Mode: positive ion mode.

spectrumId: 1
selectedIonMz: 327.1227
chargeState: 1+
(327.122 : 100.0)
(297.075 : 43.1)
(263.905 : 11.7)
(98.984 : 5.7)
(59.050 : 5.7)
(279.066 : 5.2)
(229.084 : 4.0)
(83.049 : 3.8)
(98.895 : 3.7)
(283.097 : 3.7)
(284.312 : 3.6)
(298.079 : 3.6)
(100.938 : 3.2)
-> Tentative composition C19H19O5+. RT = 9.6 min.
Peaks:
59.050 = C3H7O+
83.049 = C5H7O+
279.066 = C17H11O4+ loss of C2H8O
283.097 = C17H15O4+ loss of C2H4O
297.075 = C17H13O5+ loss of C2H6
327.122 = precursor

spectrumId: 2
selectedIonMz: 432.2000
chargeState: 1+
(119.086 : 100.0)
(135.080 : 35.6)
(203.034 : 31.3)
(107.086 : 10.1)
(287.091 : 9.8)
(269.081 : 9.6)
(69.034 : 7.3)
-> Low-mass fragments fit 135.080 C9H11O+, 119.086 C9H11+, 107.086 C8H11+, 69.034 C4H5O+. Ranked ion formulas (unconfirmed): C23H30NO7+, score 0.11. RT = 9.6 min

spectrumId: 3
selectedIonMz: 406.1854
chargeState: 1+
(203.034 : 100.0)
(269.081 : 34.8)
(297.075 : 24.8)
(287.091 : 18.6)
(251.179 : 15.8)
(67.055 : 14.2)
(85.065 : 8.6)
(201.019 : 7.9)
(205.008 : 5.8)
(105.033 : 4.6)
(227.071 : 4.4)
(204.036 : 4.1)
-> [M+NH4]+ of C21H24O7; a weak lead is Heraclenol 2'-(3-methylbutanoate), CC(C)CC(=O)OC(COc1c2occc2cc2ccc(=O)oc12)C(C)(C)O or something close to it. Class: Coumarins and derivatives. RT = 9.7 min.
Peaks:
67.055 = C5H7+
85.065 = C5H9O+
105.033 = C7H5O+
203.034 = C11H7O4+
227.071 = C14H11O3+ loss of C7H17NO4
251.179 = C19H23+ loss of C2H5NO7
287.091 = C16H15O5+ loss of C5H13NO2

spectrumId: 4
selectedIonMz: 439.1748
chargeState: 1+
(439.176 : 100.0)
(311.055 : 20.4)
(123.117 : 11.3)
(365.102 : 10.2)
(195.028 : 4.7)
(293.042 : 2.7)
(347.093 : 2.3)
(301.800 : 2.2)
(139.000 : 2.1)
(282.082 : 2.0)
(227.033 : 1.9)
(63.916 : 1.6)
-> C25H27O7+; most likely C25H26O7 as [M+H]+. No structure assigned. Class: Isoflavonoids. RT = 9.9 min.
Peaks:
123.117 = C9H15+
195.028 = C9H7O5+
227.033 = C13H7O4+
311.055 = C17H11O6+ loss of C8H16O
365.102 = C21H17O6+ loss of C4H10O
439.176 = precursor

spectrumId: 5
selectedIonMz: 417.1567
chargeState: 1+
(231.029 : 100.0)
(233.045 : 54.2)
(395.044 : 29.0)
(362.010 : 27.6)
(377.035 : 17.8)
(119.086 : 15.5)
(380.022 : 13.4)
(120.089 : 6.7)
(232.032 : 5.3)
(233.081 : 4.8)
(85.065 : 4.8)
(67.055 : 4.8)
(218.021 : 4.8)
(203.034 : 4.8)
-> C22H25O8+; most likely C22H24O8 as [M+H]+. No structure assigned. Class: Coumarins and derivatives. RT = 10.2 min.
Ranked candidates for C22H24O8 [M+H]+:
CC=C(C)C(=O)OC(C)(C)C(O)COc1c2occc2c(OC)c2ccc(=O)oc12 (in silico): 0.05
7H-Furo[3,2-g][1]benzopyran, 2-butenoic acid deriv., CC=C(C)C(=O)OC(COc1c2ccoc2c(OC)c2oc(=O)ccc12)C(C)(C)O: 0.05
CC=C(C)C(=O)OC(COc1c2occc2c(OC)c2ccc(=O)oc12)C(C)(C)O: 0.04
not listed: 0.86
Peaks:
67.055 = C5H7+
85.065 = C5H9O+
119.086 = C9H11+
203.034 = C11H7O4+
231.029 = C12H7O5+ loss of C10H18O3
233.045 = C12H9O5+ loss of C10H16O3
233.081 = C13H13O4+ loss of C9H12O4

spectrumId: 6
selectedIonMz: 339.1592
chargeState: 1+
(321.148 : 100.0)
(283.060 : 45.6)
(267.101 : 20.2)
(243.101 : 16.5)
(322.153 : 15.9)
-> Tentative composition C21H23O4+. Another ion of the same compound would help confirm this. RT = 10.2 min.
Peaks:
243.101 = C15H15O3+ loss of C6H8O
267.101 = C17H15O3+ loss of C4H8O
321.148 = C21H21O3+ loss of H2O

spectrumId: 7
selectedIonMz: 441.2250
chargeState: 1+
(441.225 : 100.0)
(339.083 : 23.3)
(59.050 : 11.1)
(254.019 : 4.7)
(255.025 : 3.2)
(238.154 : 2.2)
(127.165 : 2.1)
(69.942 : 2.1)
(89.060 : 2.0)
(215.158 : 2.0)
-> Composition C24H34NaO6+; not identified further. Another ion of the same compound would help confirm this. RT = 10.3 min

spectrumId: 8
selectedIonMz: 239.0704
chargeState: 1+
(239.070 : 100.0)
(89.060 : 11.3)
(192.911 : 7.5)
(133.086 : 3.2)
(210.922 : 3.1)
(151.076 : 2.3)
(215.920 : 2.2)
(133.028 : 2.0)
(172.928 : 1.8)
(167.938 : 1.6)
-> C15H11O3+; most likely C15H10O3 as [M+H]+. No structure assigned. RT = 10.4 min

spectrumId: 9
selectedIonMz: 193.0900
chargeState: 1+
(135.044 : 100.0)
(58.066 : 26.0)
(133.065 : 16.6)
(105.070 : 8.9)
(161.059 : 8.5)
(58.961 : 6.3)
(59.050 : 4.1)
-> Not annotated. RT = 10.4 min

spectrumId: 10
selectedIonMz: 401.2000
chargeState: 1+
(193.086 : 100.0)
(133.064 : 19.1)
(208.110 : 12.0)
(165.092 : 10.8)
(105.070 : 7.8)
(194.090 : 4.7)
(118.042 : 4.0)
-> Low-mass fragments fit 165.092 C10H13O2+, 105.070 C8H9+. RT = 10.5 min

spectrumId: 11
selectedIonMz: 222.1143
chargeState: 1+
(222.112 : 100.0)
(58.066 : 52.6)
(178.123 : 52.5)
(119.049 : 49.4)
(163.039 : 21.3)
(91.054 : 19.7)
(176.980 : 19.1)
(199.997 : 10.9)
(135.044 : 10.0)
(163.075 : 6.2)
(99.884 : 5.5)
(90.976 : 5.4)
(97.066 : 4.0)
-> Low-mass fragments fit 91.054 C7H7+, 58.066 C3H8N+. Often a marker: 91.054 (benzyl or tropylium); isomers are possible. RT = 10.6 min

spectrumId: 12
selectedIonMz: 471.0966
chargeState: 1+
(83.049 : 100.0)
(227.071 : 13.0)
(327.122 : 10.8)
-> Ranked ion formulas (unconfirmed): C20H23O11S+, score 0.79. If right, neutral C20H22O11S, [M+H]+. If C20H23O11S+: assigned ions: 327.122 C19H19O5+, 227.071 C14H11O3+, 83.049 C5H7O+. RT = 10.9 min

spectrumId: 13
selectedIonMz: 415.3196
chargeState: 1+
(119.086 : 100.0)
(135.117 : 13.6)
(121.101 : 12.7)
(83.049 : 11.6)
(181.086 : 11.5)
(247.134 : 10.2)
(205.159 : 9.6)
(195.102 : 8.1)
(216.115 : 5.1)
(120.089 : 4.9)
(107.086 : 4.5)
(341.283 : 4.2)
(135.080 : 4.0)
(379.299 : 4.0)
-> Tentative composition C27H43O3+. RT = 10.9 min.
Peaks:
83.049 = C5H7O+
107.086 = C8H11+
119.086 = C9H11+
121.101 = C9H13+
135.080 = C9H11O+
135.117 = C10H15+
181.086 = C10H13O3+
195.102 = C11H15O3+
205.159 = C14H21O+
247.134 = C15H19O3+ loss of C12H24
341.283 = C24H37O+ loss of C3H6O2
379.299 = C27H39O+ loss of 2 H2O

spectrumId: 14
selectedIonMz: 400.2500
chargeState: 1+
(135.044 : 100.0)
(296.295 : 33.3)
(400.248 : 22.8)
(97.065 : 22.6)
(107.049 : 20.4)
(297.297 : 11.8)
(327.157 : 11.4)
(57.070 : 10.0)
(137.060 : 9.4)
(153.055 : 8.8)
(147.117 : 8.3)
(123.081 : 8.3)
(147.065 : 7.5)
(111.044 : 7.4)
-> Tentative composition C24H34NO4+. Class: Benzodioxoles. This scan alone may not settle the call. RT = 11.0 min.
Peaks:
57.070 = C4H9+
97.065 = C6H9O+
107.049 = C7H7O+
111.044 = C6H7O2+
123.081 = C8H11O+
135.044 = C8H7O2+
137.060 = C8H9O2+
147.065 = C6H11O4+
147.117 = C11H15+
153.055 = C8H9O3+
400.248 = precursor

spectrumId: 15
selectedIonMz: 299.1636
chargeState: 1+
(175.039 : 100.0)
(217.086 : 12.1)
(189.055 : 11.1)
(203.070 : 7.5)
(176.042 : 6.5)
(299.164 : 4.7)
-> [M+H]+ of C19H22O3; a weak lead is 8-geranylumbelliferone, CC(C)=CCCC(C)=CCc1c(O)ccc2ccc(=O)oc12 or something close to it. Class: Prenol lipids. RT = 11.1 min.
Ranked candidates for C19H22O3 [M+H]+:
ostruthin, CC(C)=CCCC(C)=CCc1cc2ccc(=O)oc2cc1O: 0.27
8-geranylumbelliferone, CC(C)=CCCC(C)=CCc1c(O)ccc2ccc(=O)oc12: 0.20
not listed: 0.53
Peaks:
175.039 = C10H7O3+ loss of C9H16
189.055 = C11H9O3+ loss of C8H14
203.070 = C12H11O3+ loss of C7H12
217.086 = C13H13O3+ loss of C6H10
299.164 = precursor

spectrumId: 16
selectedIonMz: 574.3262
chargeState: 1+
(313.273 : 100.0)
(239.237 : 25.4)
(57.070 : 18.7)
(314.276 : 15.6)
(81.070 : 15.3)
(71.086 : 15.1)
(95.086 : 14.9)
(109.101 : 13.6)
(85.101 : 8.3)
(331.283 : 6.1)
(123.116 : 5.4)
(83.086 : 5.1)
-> A weak lead: SQMG 16:0, C25H48O11S, [M+NH4]+. RT = 11.2 min.
Peaks:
57.070 = C4H9+
71.086 = C5H11+
81.070 = C6H9+
83.086 = C6H11+
85.101 = C6H13+
95.086 = C7H11+
109.101 = C8H13+
123.116 = C9H15+
239.237 = C16H31O+
313.273 = C19H37O3+
331.283 = C19H39O4+

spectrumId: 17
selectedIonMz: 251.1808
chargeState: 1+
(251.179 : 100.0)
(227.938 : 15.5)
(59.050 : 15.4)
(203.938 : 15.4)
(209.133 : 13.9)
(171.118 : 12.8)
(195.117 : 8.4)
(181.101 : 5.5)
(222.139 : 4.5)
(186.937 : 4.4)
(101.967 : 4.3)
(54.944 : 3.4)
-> Tentative composition C19H23+. This scan alone may not settle the call. RT = 11.3 min

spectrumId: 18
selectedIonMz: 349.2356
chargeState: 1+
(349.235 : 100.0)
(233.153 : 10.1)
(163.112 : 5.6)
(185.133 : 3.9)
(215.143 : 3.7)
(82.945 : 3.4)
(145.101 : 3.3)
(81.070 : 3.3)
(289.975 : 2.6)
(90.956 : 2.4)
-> Tentative composition C19H34NaO4+. RT = 11.3 min

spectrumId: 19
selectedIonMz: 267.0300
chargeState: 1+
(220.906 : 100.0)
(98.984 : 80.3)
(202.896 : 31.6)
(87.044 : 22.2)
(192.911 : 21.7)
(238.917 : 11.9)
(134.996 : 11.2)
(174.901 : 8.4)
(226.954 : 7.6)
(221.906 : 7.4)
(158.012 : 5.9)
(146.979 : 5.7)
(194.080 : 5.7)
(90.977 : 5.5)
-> Likely inorganic or metal-containing ion. RT = 11.3 min

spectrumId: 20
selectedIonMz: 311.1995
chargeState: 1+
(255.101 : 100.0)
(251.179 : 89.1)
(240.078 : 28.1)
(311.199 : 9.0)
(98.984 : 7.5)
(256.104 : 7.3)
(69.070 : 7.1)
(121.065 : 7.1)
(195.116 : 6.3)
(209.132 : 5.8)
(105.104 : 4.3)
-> Tentative composition C21H27O2+. This scan alone may not settle the call. Much of the strong signal is not assigned to this ion. RT = 11.4 min

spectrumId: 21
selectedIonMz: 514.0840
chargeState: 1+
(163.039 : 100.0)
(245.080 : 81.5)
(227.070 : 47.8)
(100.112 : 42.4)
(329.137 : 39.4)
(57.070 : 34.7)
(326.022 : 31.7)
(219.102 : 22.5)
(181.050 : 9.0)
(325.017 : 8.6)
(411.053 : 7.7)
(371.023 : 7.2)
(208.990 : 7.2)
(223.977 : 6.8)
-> Low-mass fragments fit 100.112 C6H14N+, 57.070 C4H9+. RT = 11.5 min

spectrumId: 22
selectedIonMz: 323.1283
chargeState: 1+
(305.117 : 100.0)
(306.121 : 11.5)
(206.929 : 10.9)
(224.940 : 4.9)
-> Tentative composition C20H19O4+. RT = 11.5 min.
Ranked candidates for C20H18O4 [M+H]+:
Rubiginone B1, COc1cccc2c1C(=O)c1ccc3c(c1C2=O)C(O)CC(C)C3: 0.11
not listed: 0.89
Peaks:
305.117 = C20H17O3+ loss of H2O

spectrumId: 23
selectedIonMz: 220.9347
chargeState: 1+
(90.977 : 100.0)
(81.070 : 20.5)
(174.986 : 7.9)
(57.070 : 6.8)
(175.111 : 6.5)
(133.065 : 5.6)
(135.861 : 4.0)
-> Unknown. RT = 11.8 min

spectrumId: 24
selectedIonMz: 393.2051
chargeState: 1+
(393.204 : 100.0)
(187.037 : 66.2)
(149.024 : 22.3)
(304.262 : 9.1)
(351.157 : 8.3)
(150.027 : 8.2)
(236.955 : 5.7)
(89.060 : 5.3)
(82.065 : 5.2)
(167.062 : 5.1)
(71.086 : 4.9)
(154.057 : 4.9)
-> C23H30NaO4+; most likely C23H30O4 as [M+Na]+. No structure assigned. RT = 12.2 min.
Peaks:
71.086 = C5H11+
149.024 = C8H5O3+
187.037 = C9H8NaO3+
351.157 = C20H24NaO4+ loss of C3H6
393.204 = precursor

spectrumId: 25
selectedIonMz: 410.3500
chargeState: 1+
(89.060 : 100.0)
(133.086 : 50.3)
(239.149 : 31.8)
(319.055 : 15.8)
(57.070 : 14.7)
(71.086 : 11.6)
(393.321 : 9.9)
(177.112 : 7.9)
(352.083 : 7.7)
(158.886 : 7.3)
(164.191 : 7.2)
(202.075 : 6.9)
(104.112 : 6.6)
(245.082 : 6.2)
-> [M+NH4]+ of C21H44O6; a weak lead is 2-[2-[2-[2-(2-undecoxyethoxy)ethoxy]ethoxy]ethoxy]ethanol, CCCCCCCCCCCOCCOCCOCCOCCOCCO or something close to it. RT = 12.3 min.
Ranked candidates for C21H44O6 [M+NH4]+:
2-[2-[2-[2-(2-undecoxyethoxy)ethoxy]ethoxy]ethoxy]ethanol, CCCCCCCCCCCOCCOCCOCCOCCOCCO: 0.54
CC(C)CCCCCCCCOCCOCCOCCOCCOCCO: 0.06
CCCCCCCC(C)CCOCCOCCOCCOCCOCCO: 0.05
CCC(C)CCCCCCCOCCOCCOCCOCCOCCO: 0.05
not listed: 0.30
Peaks:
57.070 = C4H9+
71.086 = C5H11+
239.149 = C10H23O6+ loss of C11H25N
393.321 = C21H45O6+ loss of NH3

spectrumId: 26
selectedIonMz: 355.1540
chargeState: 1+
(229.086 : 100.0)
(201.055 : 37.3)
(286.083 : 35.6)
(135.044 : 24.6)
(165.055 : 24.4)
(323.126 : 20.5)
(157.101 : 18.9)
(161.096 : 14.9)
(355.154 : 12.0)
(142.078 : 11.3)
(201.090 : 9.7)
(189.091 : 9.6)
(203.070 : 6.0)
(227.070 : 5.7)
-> C21H23O5+; most likely C21H22O5 as [M+H]+. No structure assigned. RT = 12.3 min.
Peaks:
135.044 = C8H7O2+
142.078 = C11H10+•
157.101 = C12H13+ loss of C9H10O5
161.096 = C11H13O+ loss of C10H10O4
165.055 = C9H9O3+ loss of C12H14O2
189.091 = C12H13O2+ loss of C9H10O3
201.055 = C12H9O3+ loss of C9H14O2
203.070 = C12H11O3+ loss of C9H12O2
227.070 = C14H11O3+ loss of C7H12O2
229.086 = C14H13O3+ loss of C7H10O2
286.083 = C16H14O5+•
355.154 = precursor

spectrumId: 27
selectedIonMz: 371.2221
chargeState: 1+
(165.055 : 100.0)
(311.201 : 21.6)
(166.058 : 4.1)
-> Tentative composition C23H31O4+. RT = 12.4 min.
Peaks:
165.055 = C9H9O3+
311.201 = C21H27O2+ loss of C2H4O2

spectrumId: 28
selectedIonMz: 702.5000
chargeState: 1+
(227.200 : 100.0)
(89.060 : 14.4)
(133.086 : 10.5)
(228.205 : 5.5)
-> [M+NH4]+ of C34H68O13; probably CCCCCCCCCCCC(=O)OCCOCCOCCOCCOCCOCCOCCOCCOCCOCCOCCO or a near isomer. Class: Fatty Acyls. RT = 12.4 min.
Ranked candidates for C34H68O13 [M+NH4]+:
CCCCCCCCCCCC(=O)OCCOCCOCCOCCOCCOCCOCCOCCOCCOCCOCCO: 0.74
not listed: 0.26
Peaks:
89.060 = C4H9O2+
133.086 = C6H13O3+
227.200 = C14H27O2+

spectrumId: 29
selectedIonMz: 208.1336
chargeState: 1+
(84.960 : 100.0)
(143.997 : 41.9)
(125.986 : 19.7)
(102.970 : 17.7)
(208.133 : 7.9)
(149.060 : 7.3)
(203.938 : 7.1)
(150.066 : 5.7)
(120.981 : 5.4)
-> Tentative composition C12H18NO2+. Much of the strong signal is not assigned to this ion. RT = 12.4 min

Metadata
MS platform: Q-Exactive plus
Study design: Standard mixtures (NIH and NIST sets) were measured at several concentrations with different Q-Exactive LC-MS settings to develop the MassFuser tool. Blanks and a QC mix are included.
Material: NIH standard mixture
Method: MS1 resolution 17K, TOP8
Run type: standard
Dose: concentration level 2
Dataset: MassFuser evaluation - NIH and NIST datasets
